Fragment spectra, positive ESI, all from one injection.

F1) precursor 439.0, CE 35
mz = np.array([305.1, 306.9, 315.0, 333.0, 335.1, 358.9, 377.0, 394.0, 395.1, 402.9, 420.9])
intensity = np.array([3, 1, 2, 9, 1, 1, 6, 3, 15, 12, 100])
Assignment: Reads as inorganic or metal-containing ion. (p = 0.80). Eluted at 10.4 min.

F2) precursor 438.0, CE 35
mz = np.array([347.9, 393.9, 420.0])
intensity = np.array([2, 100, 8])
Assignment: Reads as inorganic or metal-containing ion. This scan alone may not settle the call. (p = 0.78). Eluted at 10.4 min.

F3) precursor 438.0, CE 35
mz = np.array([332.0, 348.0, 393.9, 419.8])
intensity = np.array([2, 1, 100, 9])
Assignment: Reads as inorganic or metal-containing ion. This scan alone may not settle the call. (p = 0.78). Eluted at 10.4 min.

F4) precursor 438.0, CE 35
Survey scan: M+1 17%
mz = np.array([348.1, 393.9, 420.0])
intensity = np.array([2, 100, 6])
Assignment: Reads as inorganic or metal-containing ion. This scan alone may not settle the call. (p = 0.78). Eluted at 10.5 min.

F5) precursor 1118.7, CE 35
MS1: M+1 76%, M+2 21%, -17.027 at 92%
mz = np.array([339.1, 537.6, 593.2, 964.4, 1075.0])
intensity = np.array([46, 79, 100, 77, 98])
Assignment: Tentative composition C60H96N9O11+. Another ion of the same compound would help confirm this. Eluted at 11.5 min.

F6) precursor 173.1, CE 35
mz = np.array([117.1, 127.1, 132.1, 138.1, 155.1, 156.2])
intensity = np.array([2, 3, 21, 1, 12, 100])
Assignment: Composition C8H17N2O2+; not identified further. This scan alone may not settle the call. Eluted at 11.6 min.

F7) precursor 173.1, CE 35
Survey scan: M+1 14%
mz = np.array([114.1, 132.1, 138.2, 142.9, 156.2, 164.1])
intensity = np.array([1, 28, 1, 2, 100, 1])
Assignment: Tentative composition C8H17N2O2+. This scan alone may not settle the call. Eluted at 11.6 min.

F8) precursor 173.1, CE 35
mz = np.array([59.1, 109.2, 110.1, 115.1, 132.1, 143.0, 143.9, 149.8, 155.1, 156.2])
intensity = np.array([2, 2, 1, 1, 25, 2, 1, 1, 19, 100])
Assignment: Composition C8H17N2O2+; not identified further. This scan alone may not settle the call. Eluted at 11.7 min.

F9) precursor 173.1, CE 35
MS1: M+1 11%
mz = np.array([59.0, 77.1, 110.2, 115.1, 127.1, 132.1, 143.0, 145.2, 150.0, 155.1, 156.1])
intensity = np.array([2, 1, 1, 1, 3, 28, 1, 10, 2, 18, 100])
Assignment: Tentative composition C8H17N2O2+. This scan alone may not settle the call. Eluted at 11.7 min.

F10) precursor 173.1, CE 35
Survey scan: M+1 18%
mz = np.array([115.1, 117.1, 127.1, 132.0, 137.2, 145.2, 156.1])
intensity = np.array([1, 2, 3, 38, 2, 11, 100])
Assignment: Tentative composition C8H17N2O2+. This scan alone may not settle the call. Eluted at 11.7 min.

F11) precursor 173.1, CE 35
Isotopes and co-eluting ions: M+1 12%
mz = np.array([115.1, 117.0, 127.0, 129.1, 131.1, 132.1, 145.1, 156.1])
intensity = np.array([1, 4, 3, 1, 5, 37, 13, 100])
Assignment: Tentative composition C8H17N2O2+. This scan alone may not settle the call. (p = 0.85). Eluted at 11.8 min.

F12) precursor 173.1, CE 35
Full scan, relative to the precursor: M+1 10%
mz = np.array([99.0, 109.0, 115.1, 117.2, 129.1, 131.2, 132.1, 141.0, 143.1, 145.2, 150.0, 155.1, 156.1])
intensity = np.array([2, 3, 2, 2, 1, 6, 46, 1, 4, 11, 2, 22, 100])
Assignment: Tentative composition C8H17N2O2+. This scan alone may not settle the call. Eluted at 11.8 min.

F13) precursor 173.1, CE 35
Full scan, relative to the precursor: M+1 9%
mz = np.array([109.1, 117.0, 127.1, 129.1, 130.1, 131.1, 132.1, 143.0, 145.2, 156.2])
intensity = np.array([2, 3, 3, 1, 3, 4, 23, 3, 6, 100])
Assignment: Tentative composition C8H17N2O2+. This scan alone may not settle the call. Eluted at 11.8 min.

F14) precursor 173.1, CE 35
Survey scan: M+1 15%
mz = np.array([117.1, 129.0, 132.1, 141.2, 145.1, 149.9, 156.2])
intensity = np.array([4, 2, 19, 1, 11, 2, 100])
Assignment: Tentative composition C8H17N2O2+. This scan alone may not settle the call. Eluted at 11.9 min.

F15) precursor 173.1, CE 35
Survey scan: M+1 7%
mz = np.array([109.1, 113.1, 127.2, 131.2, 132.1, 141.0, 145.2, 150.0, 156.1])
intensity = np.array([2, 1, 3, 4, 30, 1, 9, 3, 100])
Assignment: Tentative composition C8H17N2O2+. (p = 0.54). Eluted at 11.9 min.

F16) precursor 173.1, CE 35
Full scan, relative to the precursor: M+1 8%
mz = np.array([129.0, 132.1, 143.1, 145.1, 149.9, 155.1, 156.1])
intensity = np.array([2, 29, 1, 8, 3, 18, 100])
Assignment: Composition C8H17N2O2+; not identified further. This scan alone may not settle the call. Eluted at 12.0 min.

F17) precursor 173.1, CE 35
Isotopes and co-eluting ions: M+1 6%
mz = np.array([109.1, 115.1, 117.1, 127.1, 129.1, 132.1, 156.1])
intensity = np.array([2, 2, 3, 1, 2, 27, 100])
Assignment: Composition C8H17N2O2+; not identified further. This scan alone may not settle the call. Eluted at 12.0 min.

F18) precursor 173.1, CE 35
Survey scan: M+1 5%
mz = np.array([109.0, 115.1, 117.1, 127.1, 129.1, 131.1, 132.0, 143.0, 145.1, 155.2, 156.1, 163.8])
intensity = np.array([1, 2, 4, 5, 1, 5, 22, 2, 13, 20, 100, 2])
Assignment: Composition C8H17N2O2+; not identified further. This scan alone may not settle the call. Eluted at 12.0 min.

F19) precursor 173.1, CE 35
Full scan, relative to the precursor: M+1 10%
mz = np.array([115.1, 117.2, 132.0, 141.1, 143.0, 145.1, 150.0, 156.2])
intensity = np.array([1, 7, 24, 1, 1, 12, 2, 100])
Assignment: Composition C8H17N2O2+; not identified further. This scan alone may not settle the call. Eluted at 12.1 min.

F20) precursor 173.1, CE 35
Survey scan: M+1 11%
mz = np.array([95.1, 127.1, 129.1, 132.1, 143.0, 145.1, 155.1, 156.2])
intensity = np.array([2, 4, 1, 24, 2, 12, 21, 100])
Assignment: Composition C8H17N2O2+; not identified further. This scan alone may not settle the call. Eluted at 12.1 min.

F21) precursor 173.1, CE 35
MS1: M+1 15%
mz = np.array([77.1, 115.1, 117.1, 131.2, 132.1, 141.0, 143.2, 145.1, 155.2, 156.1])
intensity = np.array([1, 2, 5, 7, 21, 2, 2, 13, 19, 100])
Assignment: Composition C8H17N2O2+; not identified further. This scan alone may not settle the call. Eluted at 12.1 min.

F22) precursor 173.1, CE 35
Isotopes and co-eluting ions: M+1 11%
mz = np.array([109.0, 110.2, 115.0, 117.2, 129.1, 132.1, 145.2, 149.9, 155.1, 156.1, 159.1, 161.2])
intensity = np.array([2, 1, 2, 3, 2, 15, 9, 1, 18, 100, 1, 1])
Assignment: Tentative composition C8H17N2O2+. This scan alone may not settle the call. (p = 0.81). Eluted at 12.1 min.
Candidates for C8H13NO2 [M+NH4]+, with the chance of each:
- Bemegride, CCC1(C)CC(=O)NC(=O)C1 0.10
- not listed 0.90

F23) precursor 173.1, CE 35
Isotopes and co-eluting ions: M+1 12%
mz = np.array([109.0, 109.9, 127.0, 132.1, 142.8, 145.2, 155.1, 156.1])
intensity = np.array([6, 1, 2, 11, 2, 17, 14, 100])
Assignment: Tentative composition C8H17N2O2+. This scan alone may not settle the call. Eluted at 12.2 min.

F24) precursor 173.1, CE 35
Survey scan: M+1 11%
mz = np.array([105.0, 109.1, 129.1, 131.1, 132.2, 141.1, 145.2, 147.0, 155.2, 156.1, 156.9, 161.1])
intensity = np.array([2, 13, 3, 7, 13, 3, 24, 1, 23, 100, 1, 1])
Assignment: Tentative composition C8H17N2O2+. This scan alone may not settle the call. Eluted at 12.2 min.

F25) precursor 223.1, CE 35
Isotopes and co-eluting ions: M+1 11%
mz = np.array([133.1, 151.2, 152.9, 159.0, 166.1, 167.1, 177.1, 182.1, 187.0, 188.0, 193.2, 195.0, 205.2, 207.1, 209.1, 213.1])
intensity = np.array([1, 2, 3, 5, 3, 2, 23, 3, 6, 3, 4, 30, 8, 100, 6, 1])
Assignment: Tentatively Tyrosine, NC(Cc1ccc(O)cc1)C(=O)O (C9H11NO3, [M+CH3CN+H]+). Another ion of the same compound would help confirm this. (p = 0.51). Eluted at 12.2 min.

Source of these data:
Source given for the study: Brassica oleracea var. capitata
Acquired on: LTQ-FT (Thermo Fisher Scientific)
Sample metadata: organism: Brassica oleracea var. capitata; tissue: leaf; cultivar: Kinkei201gou
Study: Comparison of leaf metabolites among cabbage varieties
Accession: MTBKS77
